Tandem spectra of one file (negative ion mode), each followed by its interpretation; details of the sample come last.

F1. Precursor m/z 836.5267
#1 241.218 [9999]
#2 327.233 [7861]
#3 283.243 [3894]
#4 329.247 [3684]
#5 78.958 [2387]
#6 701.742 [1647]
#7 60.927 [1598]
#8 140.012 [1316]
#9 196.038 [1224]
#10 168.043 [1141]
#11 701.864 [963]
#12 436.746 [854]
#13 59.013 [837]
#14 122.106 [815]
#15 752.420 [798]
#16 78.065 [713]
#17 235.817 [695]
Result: C49H75NO8P-; most likely C49H76NO8P as [M-H]-. No structure assigned. Class: Glycerophospholipids. A better scan would help confirm this. The spectrum may be mixed. Eluted at 9.0 min.
Assigned peaks: m/z 283.243 C21H31-; m/z 241.218 C15H29O2-; m/z 196.038 C5H11NO5P-; m/z 168.043 C4H11NO4P-; m/z 140.012 C2H7NO4P-

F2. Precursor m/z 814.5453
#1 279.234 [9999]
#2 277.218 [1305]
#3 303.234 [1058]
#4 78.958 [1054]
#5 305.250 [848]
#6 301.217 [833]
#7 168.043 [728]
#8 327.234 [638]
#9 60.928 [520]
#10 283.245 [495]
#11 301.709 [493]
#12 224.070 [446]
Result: C47H77NO8P-; most likely C47H78NO8P as [M-H]-. No structure assigned. Class: Glycerophospholipids. A better scan would help confirm this. Eluted at 8.8 min.
Possible structures for C47H78NO8P [M-H]- (probability): CCC=CCC=CCC=CCC=CCC=CCC=CCCC(=O)OC(COC(=O)CCCCCCCC=CCC=CCCCCC)COP(=O)(O)OCCN(C)C: 0.29; CCC=CCC=CCC=CCC=CCC=CCC=CCCC(=O)OCC(COP(=O)(O)OCCN(C)C)OC(=O)CCCCCCCC=CCC=CCCCCC: 0.23; CCC=CCC=CCC=CCC=CCC=CCCCC(=O)OCC(COP(=O)(O)OCCN(C)C)OC(=O)CCCCCCC=CCC=CCC=CCCCCC: 0.03; none of these: 0.45
Assigned peaks: m/z 327.234 C22H31O2-; m/z 305.250 C20H33O2-; m/z 303.234 C20H31O2-; m/z 301.217 C20H29O2-; m/z 283.245 C21H31-; m/z 279.234 C18H31O2-; m/z 277.218 C18H29O2-; m/z 224.070 C7H15NO5P-; m/z 168.043 C4H11NO4P-

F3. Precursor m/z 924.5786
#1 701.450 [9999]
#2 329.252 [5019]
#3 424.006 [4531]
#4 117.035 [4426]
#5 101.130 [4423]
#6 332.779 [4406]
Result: Ion formula probably C53H83NO10P-. A better scan would help confirm this. Eluted at 8.8 min.

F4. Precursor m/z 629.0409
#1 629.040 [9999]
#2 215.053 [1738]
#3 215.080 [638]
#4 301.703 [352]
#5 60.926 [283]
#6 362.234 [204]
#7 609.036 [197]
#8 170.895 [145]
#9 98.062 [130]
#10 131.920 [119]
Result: Precursor loses HF to 609.036. Small ions: 98.062 C5H8NO-. No formula scored well. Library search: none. Eluted at 8.5 min.

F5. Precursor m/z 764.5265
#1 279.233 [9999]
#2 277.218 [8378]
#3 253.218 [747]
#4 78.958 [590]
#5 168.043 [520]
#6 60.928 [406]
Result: C43H75NO8P-; most likely C43H76NO8P as [M-H]-. No structure assigned. Class: Glycerophospholipids. Eluted at 8.8 min.
Possible structures for C43H76NO8P [M-H]- (probability): CCC=CCC=CCC=CCCCCCCCC(=O)OCC(COP(=O)(O)OCCN(C)C)OC(=O)CCCCCCCC=CCC=CCCCCC: 0.30; none of these: 0.70
Assigned peaks: m/z 279.233 C18H31O2-; m/z 277.218 C18H29O2-; m/z 253.218 C16H29O2-; m/z 168.043 C4H11NO4P-

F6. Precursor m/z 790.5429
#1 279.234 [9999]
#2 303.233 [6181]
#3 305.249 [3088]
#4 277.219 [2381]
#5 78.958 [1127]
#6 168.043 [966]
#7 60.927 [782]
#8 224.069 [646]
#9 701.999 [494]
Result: C45H77NO8P-; most likely C45H78NO8P as [M-H]-. No structure assigned. Class: Glycerophospholipids. Eluted at 8.9 min.
Possible structures for C45H78NO8P [M-H]- (probability): PE-NMe2(18:3(9Z,12Z,15Z)/20:3(8Z,11Z,14Z)), CCC=CCC=CCC=CCCCCCCCC(=O)OCC(COP(=O)(O)OCCN(C)C)OC(=O)CCCCCCC=CCC=CCC=CCCCCC: 0.29; PE-NMe2(20:4(8Z,11Z,14Z,17Z)/18:2(9Z,12Z)), CCC=CCC=CCC=CCC=CCCCCCCC(=O)OCC(COP(=O)(O)OCCN(C)C)OC(=O)CCCCCCCC=CCC=CCCCCC: 0.23; none of these: 0.48
Assigned peaks: m/z 305.249 C20H33O2-; m/z 303.233 C20H31O2-; m/z 279.234 C18H31O2-; m/z 277.219 C18H29O2-; m/z 224.069 C7H15NO5P-

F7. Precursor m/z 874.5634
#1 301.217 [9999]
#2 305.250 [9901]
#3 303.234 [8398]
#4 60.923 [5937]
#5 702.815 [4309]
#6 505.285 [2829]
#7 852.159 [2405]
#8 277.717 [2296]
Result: Composition C49H81NO10P-; not identified further. Class: Glycerophospholipids. A better scan would help confirm this. Eluted at 8.7 min.
Assigned peaks: m/z 305.250 C20H33O2-; m/z 303.234 C20H31O2-; m/z 301.217 C20H29O2-

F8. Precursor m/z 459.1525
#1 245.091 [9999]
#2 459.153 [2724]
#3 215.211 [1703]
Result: Formula candidates: C21H23N4O8- (score 0.35, explains 56%). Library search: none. Eluted at 8.5 min.

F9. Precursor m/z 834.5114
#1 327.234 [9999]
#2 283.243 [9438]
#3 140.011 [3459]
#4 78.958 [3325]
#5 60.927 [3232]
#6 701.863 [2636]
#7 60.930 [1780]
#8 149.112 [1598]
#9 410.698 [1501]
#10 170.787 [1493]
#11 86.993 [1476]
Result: Ion formula probably C43H78ClNO10P-. Another ion of the same compound would help confirm this. Eluted at 9.0 min.
Assigned peaks: m/z 283.243 C21H31-; m/z 140.011 C6H4O4-•

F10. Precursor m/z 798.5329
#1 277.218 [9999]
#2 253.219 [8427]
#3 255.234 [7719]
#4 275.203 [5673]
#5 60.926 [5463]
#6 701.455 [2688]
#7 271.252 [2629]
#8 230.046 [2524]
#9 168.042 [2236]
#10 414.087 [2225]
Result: Ion formula probably C43H77NO10P-. Class: Glycerophospholipids. Eluted at 8.8 min.
Assigned peaks: m/z 277.218 C18H29O2-; m/z 275.203 C18H27O2-; m/z 255.234 C16H31O2-; m/z 253.219 C16H29O2-; m/z 230.046 C12H8NO4-

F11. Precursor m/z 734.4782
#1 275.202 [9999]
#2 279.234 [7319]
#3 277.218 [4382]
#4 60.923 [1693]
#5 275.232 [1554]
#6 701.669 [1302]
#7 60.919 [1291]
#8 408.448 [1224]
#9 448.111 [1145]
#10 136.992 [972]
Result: C41H69NO8P-; most likely C41H70NO8P as [M-H]-. No structure assigned. Class: Glycerophospholipids. A better scan would help confirm this. Eluted at 8.4 min.
Assigned peaks: m/z 279.234 C18H31O2-; m/z 277.218 C18H29O2-; m/z 275.202 C18H27O2-

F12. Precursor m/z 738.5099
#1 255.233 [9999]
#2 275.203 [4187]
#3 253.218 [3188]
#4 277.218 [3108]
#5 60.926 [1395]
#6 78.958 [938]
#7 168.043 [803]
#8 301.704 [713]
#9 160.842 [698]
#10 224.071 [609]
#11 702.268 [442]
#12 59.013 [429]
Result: Ion formula probably C41H73NO8P-. Eluted at 8.8 min.
Assigned peaks: m/z 277.218 C18H29O2-; m/z 275.203 C18H27O2-; m/z 255.233 C16H31O2-; m/z 253.218 C16H29O2-; m/z 224.071 C7H15NO5P-

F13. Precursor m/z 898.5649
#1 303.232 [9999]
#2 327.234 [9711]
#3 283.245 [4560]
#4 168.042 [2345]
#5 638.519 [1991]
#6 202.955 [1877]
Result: Composition C51H81NO10P-; not identified further. Class: Glycerophospholipids. Eluted at 8.5 min.
Assigned peaks: m/z 638.519 C41H68NO4-; m/z 327.234 C22H31O2-; m/z 283.245 C21H31-

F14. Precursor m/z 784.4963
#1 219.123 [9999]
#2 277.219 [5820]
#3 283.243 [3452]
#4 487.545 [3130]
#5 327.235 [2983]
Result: Ion formula probably C45H71NO8P-. A better scan would help confirm this. Eluted at 8.7 min.

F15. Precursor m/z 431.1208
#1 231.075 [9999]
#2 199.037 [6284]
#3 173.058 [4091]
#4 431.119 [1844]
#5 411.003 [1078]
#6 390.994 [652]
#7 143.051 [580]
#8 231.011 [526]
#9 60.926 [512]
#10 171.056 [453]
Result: Formula candidates: C19H19N4O8- (score 0.23, explains 62%). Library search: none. Eluted at 8.8 min.

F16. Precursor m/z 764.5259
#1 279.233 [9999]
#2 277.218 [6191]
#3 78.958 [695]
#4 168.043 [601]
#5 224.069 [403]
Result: C43H75NO8P-; most likely C43H76NO8P as [M-H]-. No structure assigned. Class: Glycerophospholipids. Eluted at 8.6 min.
Possible structures for C43H76NO8P [M-H]- (probability): CCC=CCC=CCC=CCCCCCCCC(=O)OCC(COP(=O)(O)OCCN(C)C)OC(=O)CCCCCCCC=CCC=CCCCCC: 0.30; none of these: 0.70
Assigned peaks: m/z 279.233 C18H31O2-; m/z 277.218 C18H29O2-; m/z 224.069 C7H15NO5P-; m/z 168.043 C4H11NO4P-

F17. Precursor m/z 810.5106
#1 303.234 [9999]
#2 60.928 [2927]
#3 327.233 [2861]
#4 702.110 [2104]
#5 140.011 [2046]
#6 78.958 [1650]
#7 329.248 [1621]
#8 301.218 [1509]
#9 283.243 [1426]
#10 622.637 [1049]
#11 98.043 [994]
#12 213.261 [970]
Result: No formula scored well. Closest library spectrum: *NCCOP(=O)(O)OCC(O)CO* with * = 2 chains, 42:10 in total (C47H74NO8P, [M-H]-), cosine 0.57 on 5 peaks; too weak to name it. Eluted at 9.0 min.

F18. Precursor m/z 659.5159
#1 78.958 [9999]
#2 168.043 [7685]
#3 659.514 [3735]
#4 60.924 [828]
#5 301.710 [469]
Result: Ion formula probably C36H72N2O6P-. Eluted at 9.0 min.

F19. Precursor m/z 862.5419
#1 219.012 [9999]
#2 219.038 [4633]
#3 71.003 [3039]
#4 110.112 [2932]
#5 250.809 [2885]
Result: Ion formula probably C51H77NO8P-. Another ion of the same compound would help confirm this. The spectrum may be mixed. Eluted at 8.5 min.

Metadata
Source: Danio rerio
Mass spectrometer: Thermo Q Exactive HF-X Orbitrap
Sample metadata: method: reversed phase C18, positive/negative switching, lipidomics; genotype: tango2 mutant; material: muscle; time: 4 weeks; chromatography: Reversed phase; ACQUITY UPLC BEH C18 (100 x 2.1mm,1.7um)
Study: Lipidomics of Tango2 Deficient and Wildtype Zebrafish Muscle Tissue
